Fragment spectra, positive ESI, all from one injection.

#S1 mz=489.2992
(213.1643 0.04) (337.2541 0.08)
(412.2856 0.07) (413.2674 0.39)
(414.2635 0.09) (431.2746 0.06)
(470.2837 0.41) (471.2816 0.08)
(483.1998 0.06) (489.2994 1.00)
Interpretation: Best ion formula, uncertain: C26H43NNaO6+. What was isolated is the M+1 isotope of that ion. Eluted at 5.0 min.

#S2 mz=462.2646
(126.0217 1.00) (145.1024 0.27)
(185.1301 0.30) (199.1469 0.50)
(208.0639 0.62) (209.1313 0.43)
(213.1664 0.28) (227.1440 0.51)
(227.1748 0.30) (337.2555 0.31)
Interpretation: Best ion formula, uncertain: C26H40NO4S+. May be an in-source fragment. Eluted at 4.6 min.
Assigned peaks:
- 126.0217: C2H8NO3S+
- 208.0639: C7H14NO4S+
- 209.1313: C16H17+
- 213.1664: C13H25S+
- 337.2555: C21H37OS+

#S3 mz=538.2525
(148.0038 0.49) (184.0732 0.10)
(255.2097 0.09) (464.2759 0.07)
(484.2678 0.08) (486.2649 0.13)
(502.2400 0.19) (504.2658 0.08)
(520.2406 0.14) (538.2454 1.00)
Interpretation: Precursor loses H2S to 504.2658. Formula: undetermined. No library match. Eluted at 5.3 min.

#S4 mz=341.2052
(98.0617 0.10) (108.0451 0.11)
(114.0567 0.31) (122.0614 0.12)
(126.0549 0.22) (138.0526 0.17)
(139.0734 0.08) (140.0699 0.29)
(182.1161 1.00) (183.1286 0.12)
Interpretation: By mass alone: 126.0549 C6H8NO2+. Formula: undetermined. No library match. Eluted at 4.5 min.

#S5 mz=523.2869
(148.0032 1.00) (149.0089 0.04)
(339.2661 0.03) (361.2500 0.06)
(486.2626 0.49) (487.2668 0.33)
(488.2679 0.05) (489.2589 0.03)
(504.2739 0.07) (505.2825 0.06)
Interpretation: Tentatively Taurochenodeoxycholic acid, CC(CCC(=O)NCCS(=O)(=O)O)C1CCC2C3C(O)CC4CC(O)CCC4(C)C3CCC12C or a related isomer (C26H45NO6S, [M+Na]+). Class: Steroids and steroid derivatives. What was isolated is the M+1 isotope of that ion. Eluted at 5.2 min.

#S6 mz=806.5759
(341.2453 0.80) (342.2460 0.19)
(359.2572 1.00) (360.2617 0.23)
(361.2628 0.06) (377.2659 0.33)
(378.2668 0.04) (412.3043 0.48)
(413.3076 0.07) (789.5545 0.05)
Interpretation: Best ion formula, uncertain: C46H80NO10+. Another ion of the same compound would help confirm this. Eluted at 5.0 min.

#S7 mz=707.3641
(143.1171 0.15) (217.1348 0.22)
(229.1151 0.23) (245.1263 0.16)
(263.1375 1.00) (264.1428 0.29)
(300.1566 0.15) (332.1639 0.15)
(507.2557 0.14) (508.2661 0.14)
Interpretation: Formula: undetermined. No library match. Eluted at 4.5 min.

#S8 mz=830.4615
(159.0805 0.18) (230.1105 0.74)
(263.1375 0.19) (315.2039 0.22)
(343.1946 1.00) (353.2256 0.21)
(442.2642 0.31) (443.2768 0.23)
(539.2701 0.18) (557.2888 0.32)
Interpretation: Formula: undetermined. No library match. Eluted at 5.1 min.

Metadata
Sample origin: Mus musculus
Mass spectrometer: maXis 4G
Study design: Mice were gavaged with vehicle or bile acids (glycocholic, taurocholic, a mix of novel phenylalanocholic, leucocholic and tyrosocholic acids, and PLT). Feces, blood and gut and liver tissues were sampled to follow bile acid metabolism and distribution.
Extract: methanol-water (7:3)
Material: duodenum
Treatment: glycocholic acid gavage
Project: Bile acids gavage experiment
MassIVE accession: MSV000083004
